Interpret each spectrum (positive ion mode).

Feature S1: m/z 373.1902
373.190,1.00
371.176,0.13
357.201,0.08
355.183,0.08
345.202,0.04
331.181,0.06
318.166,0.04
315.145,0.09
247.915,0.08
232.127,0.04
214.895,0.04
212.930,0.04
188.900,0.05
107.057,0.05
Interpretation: Tentative composition C24H25N2O2+. This scan alone may not settle the call. RT 2.0 min.

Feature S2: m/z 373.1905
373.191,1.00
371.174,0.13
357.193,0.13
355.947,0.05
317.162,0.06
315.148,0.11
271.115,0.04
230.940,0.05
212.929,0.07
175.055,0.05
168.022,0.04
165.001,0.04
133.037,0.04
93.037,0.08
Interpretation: Tentative composition C24H25N2O2+. This scan alone may not settle the call. RT 2.0 min.

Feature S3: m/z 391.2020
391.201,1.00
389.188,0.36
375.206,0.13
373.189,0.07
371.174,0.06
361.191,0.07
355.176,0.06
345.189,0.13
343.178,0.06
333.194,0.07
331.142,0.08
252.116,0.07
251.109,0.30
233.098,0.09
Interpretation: Tentative composition C24H27N2O3+. RT 2.0 min.

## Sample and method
Acquired on: maXis
Run type: standard
Method: C18 reverse phase, ESI positive, maXis
Extract: dichloromethane-methanol (1:1)
Material: cembrane diterpene reference compounds
Dataset: Sarcophyton coral samples from Palau
